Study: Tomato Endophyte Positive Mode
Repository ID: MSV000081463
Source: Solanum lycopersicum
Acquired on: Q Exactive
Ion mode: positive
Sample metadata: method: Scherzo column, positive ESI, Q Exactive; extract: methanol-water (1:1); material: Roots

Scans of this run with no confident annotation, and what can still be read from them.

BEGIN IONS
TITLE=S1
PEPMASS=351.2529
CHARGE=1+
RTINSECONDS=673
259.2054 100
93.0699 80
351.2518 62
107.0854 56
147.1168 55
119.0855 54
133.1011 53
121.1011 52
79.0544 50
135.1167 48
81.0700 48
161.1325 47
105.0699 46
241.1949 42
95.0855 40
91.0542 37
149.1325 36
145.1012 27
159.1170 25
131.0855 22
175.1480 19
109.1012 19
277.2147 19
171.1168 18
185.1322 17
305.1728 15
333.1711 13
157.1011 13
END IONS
Fragment formulas: 259.2054 C18H27O+, 147.1168 C11H15+, 133.1011 C10H13+, 119.0855 C9H11+, 107.0854 C8H11+, 93.0699 C7H9+. C21H35O4+; most likely C21H34O4 as [M+H]+. No structure assigned. Confidence 0.92.

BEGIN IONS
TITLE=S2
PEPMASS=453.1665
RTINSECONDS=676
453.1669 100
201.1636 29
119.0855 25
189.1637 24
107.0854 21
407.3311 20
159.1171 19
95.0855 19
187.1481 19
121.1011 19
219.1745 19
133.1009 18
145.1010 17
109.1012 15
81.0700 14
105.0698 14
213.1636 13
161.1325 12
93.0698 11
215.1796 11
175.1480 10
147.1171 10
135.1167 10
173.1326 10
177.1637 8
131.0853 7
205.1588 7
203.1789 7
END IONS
Tentative formulas, best first: C22H30O8P+, score 0.54; C24H25N2O7+, score 0.09. If right, neutral C22H29O8P, [M+H]+. Assuming C22H30O8P+: fragments: 201.1636 C15H21+, 189.1637 C14H21+, 159.1171 C12H15+, 119.0855 C9H11+, 107.0854 C8H11+, 95.0855 C7H11+.

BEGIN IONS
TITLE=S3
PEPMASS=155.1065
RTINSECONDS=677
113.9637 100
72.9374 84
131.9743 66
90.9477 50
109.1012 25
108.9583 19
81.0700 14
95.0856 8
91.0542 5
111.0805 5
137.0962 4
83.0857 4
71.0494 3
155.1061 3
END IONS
Peaks explained: 109.1012 C8H13+, 95.0856 C7H11+, 91.0542 C7H7+, 81.0700 C6H9+. C9H15O2+; most likely C9H14O2 as [M+H]+. No structure assigned. Some main peaks are unassigned, so the spectrum may be mixed.

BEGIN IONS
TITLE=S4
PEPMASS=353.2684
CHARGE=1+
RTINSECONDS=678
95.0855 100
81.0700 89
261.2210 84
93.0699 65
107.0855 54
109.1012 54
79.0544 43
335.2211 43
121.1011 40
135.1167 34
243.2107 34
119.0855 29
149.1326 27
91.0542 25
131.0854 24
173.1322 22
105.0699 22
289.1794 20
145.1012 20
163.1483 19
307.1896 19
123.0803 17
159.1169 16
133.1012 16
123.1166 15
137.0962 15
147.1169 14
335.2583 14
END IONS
Main product ions: 261.2210 C18H29O+, 109.1012 C8H13+, 107.0855 C8H11+, 95.0855 C7H11+, 93.0699 C7H9+, 81.0700 C6H9+. Tentatively the lipid MG 18:3 (C21H36O4, [M+H]+). Confidence 0.56.

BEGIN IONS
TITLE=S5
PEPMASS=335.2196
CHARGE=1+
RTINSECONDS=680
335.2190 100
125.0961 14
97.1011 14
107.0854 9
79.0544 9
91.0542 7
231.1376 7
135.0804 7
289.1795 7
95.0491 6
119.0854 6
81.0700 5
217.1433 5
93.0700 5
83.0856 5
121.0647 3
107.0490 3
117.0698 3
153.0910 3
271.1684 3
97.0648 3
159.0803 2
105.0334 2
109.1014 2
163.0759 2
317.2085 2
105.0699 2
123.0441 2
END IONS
Tentative composition C18H32NaO4+. A better scan would help confirm this. Confidence 0.77.

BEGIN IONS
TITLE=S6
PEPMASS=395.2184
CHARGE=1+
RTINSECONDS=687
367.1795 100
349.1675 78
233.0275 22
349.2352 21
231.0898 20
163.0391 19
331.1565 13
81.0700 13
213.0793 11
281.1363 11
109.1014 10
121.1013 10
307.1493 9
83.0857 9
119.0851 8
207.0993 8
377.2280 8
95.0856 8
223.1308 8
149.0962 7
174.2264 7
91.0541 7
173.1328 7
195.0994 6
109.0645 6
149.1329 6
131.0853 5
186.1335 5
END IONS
Tentative composition C20H36KO5+. Another ion of the same compound would help confirm this.

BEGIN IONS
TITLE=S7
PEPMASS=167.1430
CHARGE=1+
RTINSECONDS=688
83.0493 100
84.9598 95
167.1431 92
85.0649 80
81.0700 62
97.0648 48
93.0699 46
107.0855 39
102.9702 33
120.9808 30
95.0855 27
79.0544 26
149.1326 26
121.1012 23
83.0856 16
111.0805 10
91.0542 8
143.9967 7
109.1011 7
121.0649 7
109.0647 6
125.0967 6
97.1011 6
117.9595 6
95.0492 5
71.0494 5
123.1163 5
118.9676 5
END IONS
Fragment formulas: 107.0855 C8H11+, 97.0648 C6H9O+, 93.0699 C7H9+, 85.0649 C5H9O+, 83.0493 C5H7O+, 81.0700 C6H9+. C11H19O+; most likely C11H18O as [M+H]+. No structure assigned. Confidence 0.83.
Candidates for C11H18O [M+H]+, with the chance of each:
2,4-Undecadienal, CCCCCCC=CC=CC=O (0.07)
cyclobutyl(cyclohexyl)methanone, O=C(C1CCCCC1)C1CCC1 (0.06)
2,6-dimethylnona-6,8-dien-4-one, C=CC=C(C)CC(=O)CC(C)C (0.03)
none of these (0.84)

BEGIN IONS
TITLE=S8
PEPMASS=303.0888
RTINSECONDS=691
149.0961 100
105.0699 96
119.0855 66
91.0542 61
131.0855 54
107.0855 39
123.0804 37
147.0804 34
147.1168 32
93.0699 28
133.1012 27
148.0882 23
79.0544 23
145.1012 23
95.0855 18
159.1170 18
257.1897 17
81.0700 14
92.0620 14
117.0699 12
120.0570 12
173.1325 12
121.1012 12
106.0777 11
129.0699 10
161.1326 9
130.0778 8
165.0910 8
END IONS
Tentative formulas, best first: C13H19O6S+, score 0.64; C16H16ClN2O2+, score 0.20. If right, neutral C13H18O6S, [M+H]+. Assuming C13H19O6S+: fragments: 149.0961 C10H13O+, 119.0855 C9H11+, 105.0699 C8H9+, 91.0542 C7H7+.
